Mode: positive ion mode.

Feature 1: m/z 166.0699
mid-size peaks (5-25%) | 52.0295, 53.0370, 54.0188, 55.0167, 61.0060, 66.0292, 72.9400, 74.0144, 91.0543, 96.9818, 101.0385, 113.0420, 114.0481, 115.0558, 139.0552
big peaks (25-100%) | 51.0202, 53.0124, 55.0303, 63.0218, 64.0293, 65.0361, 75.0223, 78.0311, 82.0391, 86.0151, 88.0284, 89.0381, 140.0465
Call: Low-mass fragments fit 91.0543 C7H7+, 55.0303 C2H3N2+, 53.0124 C2HN2+. Retention 1.1 min.

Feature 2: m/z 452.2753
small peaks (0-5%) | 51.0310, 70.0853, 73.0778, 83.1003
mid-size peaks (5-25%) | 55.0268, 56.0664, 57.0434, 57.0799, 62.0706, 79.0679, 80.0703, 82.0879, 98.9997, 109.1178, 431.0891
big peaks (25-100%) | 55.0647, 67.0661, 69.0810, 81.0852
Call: Best ion formula, uncertain: C21H43NO7P+. A better scan would help confirm this. Some main peaks are unassigned, so the spectrum may be mixed. Retention 2.1 min.

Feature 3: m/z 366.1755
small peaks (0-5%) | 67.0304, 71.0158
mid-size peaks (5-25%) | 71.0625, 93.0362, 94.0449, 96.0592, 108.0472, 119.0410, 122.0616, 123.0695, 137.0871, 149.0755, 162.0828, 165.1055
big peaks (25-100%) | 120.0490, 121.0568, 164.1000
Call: Best ion formula, uncertain: C16H24N5O5+. A better scan would help confirm this. Some main peaks are unassigned, so the spectrum may be mixed. Retention 1.3 min.

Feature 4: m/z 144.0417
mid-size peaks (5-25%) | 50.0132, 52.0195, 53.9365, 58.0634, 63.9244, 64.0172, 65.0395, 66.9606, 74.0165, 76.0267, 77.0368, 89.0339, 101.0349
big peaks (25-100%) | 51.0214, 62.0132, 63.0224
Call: Likely formula C7H7NO ([M+Na]+, ion C7H7NNaO+). This ion alone may not settle the call. Retention 1.4 min.
Peaks:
52.0195 = C3H2N+ (loss of C4H5NaO)
63.0224 = C5H3+ (loss of C2H4NNaO)
65.0395 = C5H5+ (loss of C2H2NNaO)

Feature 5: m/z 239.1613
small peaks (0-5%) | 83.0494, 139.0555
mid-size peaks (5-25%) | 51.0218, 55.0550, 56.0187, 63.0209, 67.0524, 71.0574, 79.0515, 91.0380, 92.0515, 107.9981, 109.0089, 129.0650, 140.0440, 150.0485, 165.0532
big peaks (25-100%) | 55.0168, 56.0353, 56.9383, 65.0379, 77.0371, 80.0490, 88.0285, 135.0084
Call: Best ion formula, uncertain: C12H24NaO3+. This ion alone may not settle the call. Retention 1.5 min.
Peaks:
55.0550 = C4H7+
65.0379 = C5H5+
83.0494 = C5H7O+
91.0380 = C3H7O3+

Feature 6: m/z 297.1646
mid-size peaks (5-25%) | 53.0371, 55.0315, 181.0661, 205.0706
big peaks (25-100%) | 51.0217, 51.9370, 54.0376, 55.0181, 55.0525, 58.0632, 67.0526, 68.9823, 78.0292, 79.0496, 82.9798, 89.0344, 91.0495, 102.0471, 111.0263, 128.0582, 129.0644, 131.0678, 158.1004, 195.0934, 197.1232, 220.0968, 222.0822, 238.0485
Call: Low-mass fragments fit 55.0525 C4H7+, 55.0181 C3H3O+. Retention 1.5 min.

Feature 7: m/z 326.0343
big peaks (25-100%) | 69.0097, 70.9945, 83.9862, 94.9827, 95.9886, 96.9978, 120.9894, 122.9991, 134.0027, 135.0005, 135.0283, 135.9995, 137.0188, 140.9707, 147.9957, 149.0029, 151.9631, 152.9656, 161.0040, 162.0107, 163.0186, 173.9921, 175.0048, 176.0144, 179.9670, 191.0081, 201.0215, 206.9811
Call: Low-mass fragments fit 69.0097 C2HN2O+. Retention 0.8 min.

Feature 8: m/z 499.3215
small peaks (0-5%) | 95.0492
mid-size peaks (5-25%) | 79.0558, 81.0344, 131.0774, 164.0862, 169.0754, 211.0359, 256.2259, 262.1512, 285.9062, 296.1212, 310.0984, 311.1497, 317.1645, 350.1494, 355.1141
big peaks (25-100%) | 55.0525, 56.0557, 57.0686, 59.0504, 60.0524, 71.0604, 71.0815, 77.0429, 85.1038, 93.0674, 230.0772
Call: Low-mass fragments fit 81.0344 C5H5O+, 71.0604 C3H7N2+, 59.0504 C3H7O+, 57.0686 C4H9+, 55.0525 C4H7+. Retention 1.8 min.

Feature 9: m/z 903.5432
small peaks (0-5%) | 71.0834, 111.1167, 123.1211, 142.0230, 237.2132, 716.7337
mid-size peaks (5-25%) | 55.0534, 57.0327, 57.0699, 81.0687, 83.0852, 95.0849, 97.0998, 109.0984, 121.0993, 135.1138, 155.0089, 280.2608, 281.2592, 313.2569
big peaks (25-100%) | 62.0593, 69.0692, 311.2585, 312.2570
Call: Tentatively the lipid LPE 16:1 (C21H42NO7P, [2M+H]+). This ion alone may not settle the call. Retention 2.1 min.
Peaks:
55.0534 = C4H7+
57.0327 = C3H5O+
57.0699 = C4H9+
62.0593 = C2H8NO+
69.0692 = C5H9+
81.0687 = C6H9+
83.0852 = C6H11+
95.0849 = C7H11+
97.0998 = C7H13+
111.1167 = C8H15+
121.0993 = C9H13+
135.1138 = C5H15N2O2+
280.2608 = C18H34NO+
281.2592 = C17H33N2O+

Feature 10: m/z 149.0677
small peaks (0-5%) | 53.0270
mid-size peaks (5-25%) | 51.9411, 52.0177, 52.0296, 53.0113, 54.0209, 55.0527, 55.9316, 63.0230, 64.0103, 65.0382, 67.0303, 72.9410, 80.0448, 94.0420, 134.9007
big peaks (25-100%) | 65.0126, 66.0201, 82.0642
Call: Best ion formula, uncertain: C6H10N2NaO+. This ion alone may not settle the call. Retention 0.6 min.
Peaks:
52.0177 = C3H2N+ (loss of C3H8NNaO)
55.0527 = C4H7+ (loss of C2H3N2NaO)
63.0230 = C5H3+ (loss of CH7N2NaO)
65.0126 = C3HN2+ (loss of C3H9NaO)
65.0382 = C5H5+ (loss of CH5N2NaO)
67.0303 = C3H3N2+ (loss of C3H7NaO)
82.0642 = C5H8N+ (loss of CH2NNaO)

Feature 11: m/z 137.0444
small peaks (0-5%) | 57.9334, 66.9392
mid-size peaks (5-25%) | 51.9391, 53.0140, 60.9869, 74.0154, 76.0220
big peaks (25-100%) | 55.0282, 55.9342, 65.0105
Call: Best ion formula, uncertain: C5H5N4O+. A better scan would help confirm this. Some main peaks are unassigned, so the spectrum may be mixed. Retention 1.1 min.

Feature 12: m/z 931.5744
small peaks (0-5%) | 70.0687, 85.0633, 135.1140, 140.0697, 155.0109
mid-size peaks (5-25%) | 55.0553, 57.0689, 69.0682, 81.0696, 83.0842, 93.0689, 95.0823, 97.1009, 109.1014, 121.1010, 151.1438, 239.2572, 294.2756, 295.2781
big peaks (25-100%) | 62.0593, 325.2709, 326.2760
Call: Tentatively the lipid LPE 17:1 (C22H44NO7P, [2M+H]+). This ion alone may not settle the call. Retention 2.2 min.
Peaks:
55.0553 = C4H7+
57.0689 = C4H9+
62.0593 = C2H8NO+
69.0682 = C5H9+
81.0696 = C6H9+
83.0842 = C6H11+
85.0633 = C5H9O+
93.0689 = C7H9+
97.1009 = C7H13+
109.1014 = C8H13+
121.1010 = C9H13+
135.1140 = C5H15N2O2+
140.0697 = C7H10NO2+
294.2756 = C19H36NO+
325.2709 = C20H37O3+

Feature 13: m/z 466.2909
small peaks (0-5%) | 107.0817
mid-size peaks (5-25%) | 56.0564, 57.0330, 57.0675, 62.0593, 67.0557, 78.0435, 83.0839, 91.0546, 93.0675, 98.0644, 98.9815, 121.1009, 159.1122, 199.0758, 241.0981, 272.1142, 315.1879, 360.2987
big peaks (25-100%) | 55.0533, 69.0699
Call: Best ion formula, uncertain: C22H45NO7P+. Class: Glycerophospholipids. Retention 2.3 min.
Peaks:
55.0533 = C4H7+
57.0330 = C3H5O+
62.0593 = C2H8NO+
69.0699 = C5H9+
83.0839 = C6H11+
91.0546 = C7H7+
121.1009 = C9H13+
199.0758 = C13H11O2+

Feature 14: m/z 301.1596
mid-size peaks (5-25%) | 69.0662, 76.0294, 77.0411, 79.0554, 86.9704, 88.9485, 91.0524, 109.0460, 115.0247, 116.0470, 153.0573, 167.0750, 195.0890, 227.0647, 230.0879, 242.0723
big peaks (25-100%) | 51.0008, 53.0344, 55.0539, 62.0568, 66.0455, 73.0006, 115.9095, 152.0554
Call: Low-mass fragments fit 79.0554 C6H7+, 55.0539 C4H7+. Retention 1.5 min.

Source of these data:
Source: Antarctic bacteria
Mass spectrometer: Agilent QTOF
Study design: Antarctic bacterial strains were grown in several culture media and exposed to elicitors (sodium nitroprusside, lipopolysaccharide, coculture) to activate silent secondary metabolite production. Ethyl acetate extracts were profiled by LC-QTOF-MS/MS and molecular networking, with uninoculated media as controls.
Sample: medium: ISP4
Title: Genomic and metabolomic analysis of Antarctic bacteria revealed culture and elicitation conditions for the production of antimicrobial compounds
